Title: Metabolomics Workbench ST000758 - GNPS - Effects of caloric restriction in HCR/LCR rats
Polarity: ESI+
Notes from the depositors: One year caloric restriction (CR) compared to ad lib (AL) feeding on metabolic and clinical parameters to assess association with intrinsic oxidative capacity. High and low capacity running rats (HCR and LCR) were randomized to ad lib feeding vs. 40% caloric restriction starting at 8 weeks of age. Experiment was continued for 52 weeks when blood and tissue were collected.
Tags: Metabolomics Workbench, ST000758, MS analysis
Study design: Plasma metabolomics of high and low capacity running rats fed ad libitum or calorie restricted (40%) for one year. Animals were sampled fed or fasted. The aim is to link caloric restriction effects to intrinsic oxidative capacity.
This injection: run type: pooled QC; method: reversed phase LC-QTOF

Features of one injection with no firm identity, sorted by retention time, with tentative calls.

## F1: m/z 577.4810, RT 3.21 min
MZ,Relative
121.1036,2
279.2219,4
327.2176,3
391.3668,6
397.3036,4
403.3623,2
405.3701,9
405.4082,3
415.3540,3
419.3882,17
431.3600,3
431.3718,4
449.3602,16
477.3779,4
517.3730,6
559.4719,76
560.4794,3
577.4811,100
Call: Tentative composition C36H65O5+. Estimated probability 0.80.
Peak formulas, by exact mass: m/z 405.4082 C28H53O+; m/z 419.3882 C28H51O2+; m/z 431.3718 C25H51O5+; m/z 559.4719 C36H63O4+ loss of H2O; m/z 577.4811 C36H65O5+ (precursor)
Candidates for C36H64O5 [M+H]+, with the chance of each: CC1CC(C)(C)C2CCC3(C)C(CCC4C5(C)CCC(C(C)C(O)CC(O)C(O)C(O)CO)C5CCC43C)C2(C)C1 0.15; something else 0.85

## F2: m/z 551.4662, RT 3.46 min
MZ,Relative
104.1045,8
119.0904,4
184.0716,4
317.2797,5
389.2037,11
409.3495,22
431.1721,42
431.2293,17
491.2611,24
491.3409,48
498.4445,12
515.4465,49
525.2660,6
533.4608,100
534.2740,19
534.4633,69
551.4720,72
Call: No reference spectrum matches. Ranked ion formulas (unconfirmed): C34H63O5+ 0.21. Mass differences fit 2 H2O to 515.4465.

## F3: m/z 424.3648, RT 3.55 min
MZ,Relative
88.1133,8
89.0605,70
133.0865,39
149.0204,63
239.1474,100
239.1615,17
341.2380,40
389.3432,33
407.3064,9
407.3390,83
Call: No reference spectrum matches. No confident formula. Mass differences fit NH3 to 407.3390. Low-mass fragments fit 133.0865 C6H13O3+, 89.0605 C4H9O2+, 88.1133 C5H14N+.

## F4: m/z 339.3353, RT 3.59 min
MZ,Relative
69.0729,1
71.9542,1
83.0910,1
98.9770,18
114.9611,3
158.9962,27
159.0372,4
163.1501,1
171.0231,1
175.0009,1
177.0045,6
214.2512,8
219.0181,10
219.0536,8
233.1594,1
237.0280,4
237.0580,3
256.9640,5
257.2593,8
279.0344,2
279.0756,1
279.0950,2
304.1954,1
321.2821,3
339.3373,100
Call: Ion formula C21H43N2O+; adduct and structure open.

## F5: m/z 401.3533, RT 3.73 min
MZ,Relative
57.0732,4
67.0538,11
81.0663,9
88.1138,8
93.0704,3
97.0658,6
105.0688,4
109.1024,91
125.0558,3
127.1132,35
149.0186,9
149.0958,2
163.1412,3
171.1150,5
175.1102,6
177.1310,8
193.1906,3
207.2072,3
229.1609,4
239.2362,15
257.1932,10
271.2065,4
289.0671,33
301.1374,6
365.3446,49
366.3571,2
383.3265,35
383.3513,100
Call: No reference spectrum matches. No confident formula. Low-mass fragments fit 109.1024 C8H13+, 97.0658 C6H9O+, 67.0538 C5H7+.

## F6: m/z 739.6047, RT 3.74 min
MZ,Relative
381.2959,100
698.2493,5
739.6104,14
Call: Ion formula C42H84NaO8+; adduct and structure open. A better scan would help confirm this. Estimated probability 0.92.
Peak formulas, by exact mass: m/z 381.2959 C21H42NaO4+; m/z 739.6104 C42H84NaO8+ (precursor)

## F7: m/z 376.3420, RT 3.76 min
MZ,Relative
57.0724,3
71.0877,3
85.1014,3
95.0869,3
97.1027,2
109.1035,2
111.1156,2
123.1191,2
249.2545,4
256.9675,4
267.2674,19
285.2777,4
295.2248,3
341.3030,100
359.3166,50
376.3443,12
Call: Ion formula C21H46NO4+; adduct and structure open. This ion alone may not settle the call.

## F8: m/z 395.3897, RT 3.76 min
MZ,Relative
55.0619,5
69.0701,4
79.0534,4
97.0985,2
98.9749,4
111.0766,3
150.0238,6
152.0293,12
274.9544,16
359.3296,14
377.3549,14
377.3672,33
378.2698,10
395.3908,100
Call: Tentative composition C26H51O2+. A better scan would help confirm this.

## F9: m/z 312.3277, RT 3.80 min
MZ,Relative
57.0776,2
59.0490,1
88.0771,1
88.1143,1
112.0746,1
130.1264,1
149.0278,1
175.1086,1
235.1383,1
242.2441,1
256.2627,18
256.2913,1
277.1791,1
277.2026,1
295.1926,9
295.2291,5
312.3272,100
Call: Tentative composition C20H42NO+. A better scan would help confirm this. Estimated probability 0.74.
Peak formulas, by exact mass: m/z 256.2627 C16H34NO+ loss of C4H8; m/z 312.3272 C20H42NO+ (precursor)

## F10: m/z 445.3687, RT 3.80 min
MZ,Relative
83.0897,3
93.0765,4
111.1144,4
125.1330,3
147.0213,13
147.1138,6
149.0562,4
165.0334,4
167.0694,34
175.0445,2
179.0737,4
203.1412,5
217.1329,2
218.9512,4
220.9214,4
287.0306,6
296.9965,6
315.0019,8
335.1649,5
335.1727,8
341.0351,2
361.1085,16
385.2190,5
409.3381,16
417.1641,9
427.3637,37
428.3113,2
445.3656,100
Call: Tentative composition C29H49O3+. A better scan would help confirm this.

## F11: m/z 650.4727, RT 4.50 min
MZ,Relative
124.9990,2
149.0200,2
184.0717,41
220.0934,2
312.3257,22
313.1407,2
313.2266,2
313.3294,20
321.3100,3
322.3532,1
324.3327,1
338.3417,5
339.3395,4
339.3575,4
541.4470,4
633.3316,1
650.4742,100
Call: Tentative composition C34H69NO8P+. A better scan would help confirm this.

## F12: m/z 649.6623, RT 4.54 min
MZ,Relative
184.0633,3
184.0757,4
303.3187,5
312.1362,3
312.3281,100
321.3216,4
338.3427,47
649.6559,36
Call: [M+H]+ of C42H84N2O2; probably N-[1-(icosanoylamino)ethyl]icosanamide, CCCCCCCCCCCCCCCCCCCC(=O)NC(C)NC(=O)CCCCCCCCCCCCCCCCCCC or a near isomer. Estimated probability 0.71.
Peak formulas, by exact mass: m/z 312.3281 C20H42NO+; m/z 338.3427 C22H44NO+; m/z 649.6559 C42H85N2O2+ (precursor)
Candidates for C42H84N2O2 [M+H]+, with the chance of each: N-[1-(icosanoylamino)ethyl]icosanamide, CCCCCCCCCCCCCCCCCCCC(=O)NC(C)NC(=O)CCCCCCCCCCCCCCCCCCC 0.71; something else 0.29

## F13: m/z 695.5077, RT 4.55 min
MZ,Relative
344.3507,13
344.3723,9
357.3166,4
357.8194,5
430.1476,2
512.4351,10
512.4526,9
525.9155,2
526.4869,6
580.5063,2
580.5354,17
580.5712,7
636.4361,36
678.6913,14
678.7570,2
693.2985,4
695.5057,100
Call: Likely the lipid SM 32:2;O2 (C37H73N2O6P, [M+Na]+). Estimated probability 0.73.
Peak formulas, by exact mass: m/z 344.3507 C21H46NO2+; m/z 357.3166 C25H41O+; m/z 580.5063 C32H71NO5P+; m/z 636.4361 C34H64NNaO6P+ loss of C3H9N; m/z 695.5057 C37H73N2NaO6P+ (precursor)

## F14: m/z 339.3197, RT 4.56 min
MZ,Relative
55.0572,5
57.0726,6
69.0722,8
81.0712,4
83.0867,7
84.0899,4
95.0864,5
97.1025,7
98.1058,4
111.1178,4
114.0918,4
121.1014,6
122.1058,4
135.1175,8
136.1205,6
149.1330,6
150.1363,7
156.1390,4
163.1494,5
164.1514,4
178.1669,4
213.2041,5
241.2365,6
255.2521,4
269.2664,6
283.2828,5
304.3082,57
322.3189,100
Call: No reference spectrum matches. No confident formula. Low-mass fragments fit 135.1175 C10H15+, 121.1014 C9H13+, 83.0867 C6H11+.

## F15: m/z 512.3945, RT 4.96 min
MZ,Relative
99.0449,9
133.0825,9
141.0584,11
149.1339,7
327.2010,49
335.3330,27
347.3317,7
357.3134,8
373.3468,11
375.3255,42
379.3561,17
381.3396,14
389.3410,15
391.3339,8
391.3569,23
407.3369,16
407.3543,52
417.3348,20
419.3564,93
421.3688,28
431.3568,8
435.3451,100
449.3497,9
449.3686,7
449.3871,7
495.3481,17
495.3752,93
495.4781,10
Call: Tentative composition C29H54NO6+. Estimated probability 0.69.
Peak formulas, by exact mass: m/z 99.0449 C5H7O2+; m/z 335.3330 C23H43O+; m/z 347.3317 C24H43O+; m/z 373.3468 C26H45O+; m/z 375.3255 C25H43O2+; m/z 379.3561 C25H47O2+; m/z 381.3396 C27H43N+•; m/z 389.3410 C26H45O2+; m/z 391.3569 C26H47O2+; m/z 407.3369 C22H47O6+; m/z 407.3543 C26H47O3+; m/z 417.3348 C27H45O3+ loss of C2H9NO3; m/z 421.3688 C27H49O3+ loss of C2H5NO3; m/z 435.3451 C27H47O4+ loss of C2H7NO2

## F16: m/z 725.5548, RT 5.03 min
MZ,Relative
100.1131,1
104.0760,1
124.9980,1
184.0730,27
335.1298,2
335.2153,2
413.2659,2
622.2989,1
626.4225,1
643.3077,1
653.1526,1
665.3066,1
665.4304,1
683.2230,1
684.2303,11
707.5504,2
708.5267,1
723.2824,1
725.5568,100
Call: C41H78N2O6P+; most likely C41H77N2O6P as [M+H]+. No structure assigned. Estimated probability 0.83.
Peak formulas, by exact mass: m/z 184.0730 C5H15NO4P+; m/z 707.5504 C41H76N2O5P+ loss of H2O; m/z 725.5568 C41H78N2O6P+ (precursor)

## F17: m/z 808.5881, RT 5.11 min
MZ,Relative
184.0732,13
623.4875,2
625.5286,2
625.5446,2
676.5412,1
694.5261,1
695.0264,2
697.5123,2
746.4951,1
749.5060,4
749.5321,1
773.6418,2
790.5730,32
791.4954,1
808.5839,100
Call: C46H83NO8P+; most likely C46H82NO8P as [M+H]+. No structure assigned. Estimated probability 0.89.
Peak formulas, by exact mass: m/z 184.0732 C5H15NO4P+; m/z 790.5730 C46H81NO7P+ loss of H2O; m/z 808.5839 C46H83NO8P+ (precursor)

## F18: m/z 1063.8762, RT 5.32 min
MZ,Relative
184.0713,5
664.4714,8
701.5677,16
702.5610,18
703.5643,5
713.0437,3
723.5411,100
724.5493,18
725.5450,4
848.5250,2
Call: C63H120N2O8P+; most likely C63H116NO8P as [M+NH4]+. No structure assigned. Estimated probability 0.89.
Peak formulas, by exact mass: m/z 664.4714 C38H67NO6P+; m/z 702.5610 C43H77NO4P+; m/z 723.5411 C41H76N2O6P+; m/z 724.5493 C41H77N2O6P+•

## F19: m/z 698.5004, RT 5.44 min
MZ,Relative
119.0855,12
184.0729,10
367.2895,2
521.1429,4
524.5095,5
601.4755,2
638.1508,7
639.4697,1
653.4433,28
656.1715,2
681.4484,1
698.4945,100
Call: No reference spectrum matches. No confident formula. Mass differences fit C2H7N to 653.4433. Low-mass fragments fit 119.0855 C9H11+.
